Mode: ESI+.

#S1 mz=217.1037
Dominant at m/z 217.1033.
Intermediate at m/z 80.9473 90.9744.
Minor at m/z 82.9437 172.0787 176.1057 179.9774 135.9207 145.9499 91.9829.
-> Reads as inorganic or metal-containing ion. Confidence 0.80. tR 14.4 min.

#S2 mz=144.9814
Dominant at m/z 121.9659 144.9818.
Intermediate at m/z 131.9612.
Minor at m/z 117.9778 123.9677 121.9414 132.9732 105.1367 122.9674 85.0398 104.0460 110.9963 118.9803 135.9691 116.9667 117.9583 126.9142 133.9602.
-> Reads as inorganic or metal-containing ion. Confidence 0.80. tR 14.3 min.

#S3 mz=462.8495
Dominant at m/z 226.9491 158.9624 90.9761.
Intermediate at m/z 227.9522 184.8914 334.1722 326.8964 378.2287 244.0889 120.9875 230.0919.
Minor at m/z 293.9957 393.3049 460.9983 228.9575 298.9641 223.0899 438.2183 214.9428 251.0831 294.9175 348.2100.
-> Reads as inorganic or metal-containing ion. This scan alone may not settle the call. Confidence 0.55. tR 14.5 min.

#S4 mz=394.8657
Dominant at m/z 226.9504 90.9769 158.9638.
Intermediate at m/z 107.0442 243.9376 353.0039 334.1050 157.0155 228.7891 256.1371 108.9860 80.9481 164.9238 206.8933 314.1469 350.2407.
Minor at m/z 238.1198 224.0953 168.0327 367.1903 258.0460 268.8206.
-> Reads as inorganic or metal-containing ion. This scan alone may not settle the call. Confidence 0.56. tR 14.4 min.

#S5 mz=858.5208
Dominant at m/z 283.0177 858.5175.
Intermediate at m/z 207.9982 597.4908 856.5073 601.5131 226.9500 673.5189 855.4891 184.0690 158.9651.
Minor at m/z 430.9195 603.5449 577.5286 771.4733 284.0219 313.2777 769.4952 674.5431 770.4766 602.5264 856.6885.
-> A weak lead: PS 40:6, C46H78NO10P, [M+Na]+. This scan alone may not settle the call. Confidence 0.65. tR 14.7 min.
Peak formulas, by exact mass: 207.9982 = C3H8NNaO6P+ | 283.0177 = C6H13NaO9P+ | 597.4908 = C39H65O4+ | 858.5175 = C46H78NNaO10P+ precursor

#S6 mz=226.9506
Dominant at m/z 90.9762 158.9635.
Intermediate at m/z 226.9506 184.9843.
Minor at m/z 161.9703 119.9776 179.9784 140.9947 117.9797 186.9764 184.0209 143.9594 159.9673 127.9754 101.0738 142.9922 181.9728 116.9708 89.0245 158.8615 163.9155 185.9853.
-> Reads as inorganic or metal-containing ion. Confidence 0.80. tR 14.4 min.

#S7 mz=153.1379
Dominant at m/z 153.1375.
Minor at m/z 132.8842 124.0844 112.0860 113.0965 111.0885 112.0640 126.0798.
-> Tentative composition C9H17N2+. This scan alone may not settle the call. tR 14.5 min.

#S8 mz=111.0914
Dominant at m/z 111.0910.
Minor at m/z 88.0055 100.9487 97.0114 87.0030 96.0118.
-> Tentative composition C6H11N2+. tR 14.7 min.

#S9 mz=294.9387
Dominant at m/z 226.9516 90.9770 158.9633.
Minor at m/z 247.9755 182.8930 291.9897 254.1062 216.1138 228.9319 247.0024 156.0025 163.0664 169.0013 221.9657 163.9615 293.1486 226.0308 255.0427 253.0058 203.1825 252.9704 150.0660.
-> Reads as salt cluster ion (C4O4F6Na3+). Confidence 0.97. tR 14.5 min.

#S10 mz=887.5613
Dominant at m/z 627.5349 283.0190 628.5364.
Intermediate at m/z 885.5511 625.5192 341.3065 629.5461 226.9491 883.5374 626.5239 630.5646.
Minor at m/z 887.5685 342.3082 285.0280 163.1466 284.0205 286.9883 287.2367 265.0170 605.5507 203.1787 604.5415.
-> A weak lead: PI 38:4, C47H83O13P, [M+H]+. This scan alone may not settle the call. Confidence 0.69. tR 14.7 min.
Peak formulas, by exact mass: 163.1466 = C12H19+ | 203.1787 = C15H23+ | 265.0170 = C8H9O10+ | 283.0190 = C8H12O9P+ | 287.2367 = C20H31O+ | 341.3065 = C21H41O3+ | 605.5507 = C39H73O4+ | 627.5349 = C41H71O4+ | 887.5685 = C47H84O13P+ precursor

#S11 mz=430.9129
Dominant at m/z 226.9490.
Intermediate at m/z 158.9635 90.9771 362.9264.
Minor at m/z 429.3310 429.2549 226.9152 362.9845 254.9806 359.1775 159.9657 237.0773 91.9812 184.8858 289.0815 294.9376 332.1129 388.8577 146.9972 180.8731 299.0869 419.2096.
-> Reads as inorganic or metal-containing ion. Confidence 0.80. tR 14.6 min.

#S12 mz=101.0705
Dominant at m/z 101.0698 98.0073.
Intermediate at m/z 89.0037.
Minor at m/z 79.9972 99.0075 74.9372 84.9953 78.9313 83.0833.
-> Tentative composition C4H9N2O+. This scan alone may not settle the call. tR 14.7 min.

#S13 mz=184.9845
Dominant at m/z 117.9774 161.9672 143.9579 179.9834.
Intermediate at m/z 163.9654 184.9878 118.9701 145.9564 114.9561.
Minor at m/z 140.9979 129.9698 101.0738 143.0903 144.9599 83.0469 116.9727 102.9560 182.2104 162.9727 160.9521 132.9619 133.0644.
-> Reads as inorganic or metal-containing ion. Confidence 0.80. tR 14.3 min.

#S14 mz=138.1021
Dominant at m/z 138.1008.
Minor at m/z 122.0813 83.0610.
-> Tentative composition C7H12N3+. This scan alone may not settle the call. tR 14.2 min.

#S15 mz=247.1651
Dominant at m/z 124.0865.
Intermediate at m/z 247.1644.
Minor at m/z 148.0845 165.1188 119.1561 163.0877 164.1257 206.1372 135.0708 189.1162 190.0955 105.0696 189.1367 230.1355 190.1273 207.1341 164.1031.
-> Tentative composition C12H19N6+. This scan alone may not settle the call. Confidence 0.80. tR 14.6 min.
Peak formulas, by exact mass: 124.0865 = C6H10N3+ | 247.1644 = C12H19N6+ precursor

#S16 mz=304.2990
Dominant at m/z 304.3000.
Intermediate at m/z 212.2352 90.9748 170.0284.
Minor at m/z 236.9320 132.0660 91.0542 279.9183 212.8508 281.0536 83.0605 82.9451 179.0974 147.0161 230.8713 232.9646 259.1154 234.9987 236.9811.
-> Composition C21H38N+; not identified further. tR 14.3 min.

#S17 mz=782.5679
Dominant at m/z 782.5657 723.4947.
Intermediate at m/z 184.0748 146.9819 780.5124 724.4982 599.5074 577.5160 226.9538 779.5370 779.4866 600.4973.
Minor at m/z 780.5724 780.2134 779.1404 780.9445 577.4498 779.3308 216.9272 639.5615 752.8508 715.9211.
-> Likely the lipid PC O-34:2;O (C42H82NO8P, [M+Na]+). tR 14.5 min.

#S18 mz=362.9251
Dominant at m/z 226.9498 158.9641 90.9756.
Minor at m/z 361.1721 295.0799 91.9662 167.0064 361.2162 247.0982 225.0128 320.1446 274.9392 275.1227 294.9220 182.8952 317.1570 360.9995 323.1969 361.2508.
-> Reads as inorganic or metal-containing ion. Confidence 0.80. tR 14.4 min.

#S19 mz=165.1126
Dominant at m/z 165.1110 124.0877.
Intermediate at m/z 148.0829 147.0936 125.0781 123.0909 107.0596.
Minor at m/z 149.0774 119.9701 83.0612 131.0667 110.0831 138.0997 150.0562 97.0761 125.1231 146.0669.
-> No annotation. tR 14.7 min.

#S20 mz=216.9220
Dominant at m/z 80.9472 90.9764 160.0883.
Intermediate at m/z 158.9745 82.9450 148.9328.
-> Reads as inorganic or metal-containing ion. Confidence 0.80. tR 14.4 min.

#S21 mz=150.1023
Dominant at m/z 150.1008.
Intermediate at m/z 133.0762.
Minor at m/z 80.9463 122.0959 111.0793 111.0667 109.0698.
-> Likely formula C8H11N3 ([M+H]+, ion C8H12N3+). Confidence 0.85. tR 14.6 min.
Peak formulas, by exact mass: 133.0762 = C8H9N2+ (loss of NH3) | 150.1008 = C8H12N3+ precursor
Possible structures for C8H11N3 [M+H]+ (probability): 1,2,3,4-tetrahydro-1,5-naphthyridin-2-amine, NC1CCc2ncccc2N1, p=9% | 1,5,6,8a-tetrahydro-1,6-naphthyridin-5-amine, NC1NC=CC2NC=CC=C12, p=4% | 2-methyl-6,7-dihydro-5H-cyclopenta[d]pyrimidin-5-amine, Cc1ncc2c(n1)CCC2N, p=4% | none of these, p=83%

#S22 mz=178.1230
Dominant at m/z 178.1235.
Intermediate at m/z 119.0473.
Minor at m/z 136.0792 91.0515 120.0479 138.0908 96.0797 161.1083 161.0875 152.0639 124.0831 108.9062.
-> Likely formula C11H15NO ([M+H]+, ion C11H16NO+). tR 14.6 min.

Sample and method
Species: Mus musculus
Acquired on: maXis
Project: CalTech murine model autism study
Tags: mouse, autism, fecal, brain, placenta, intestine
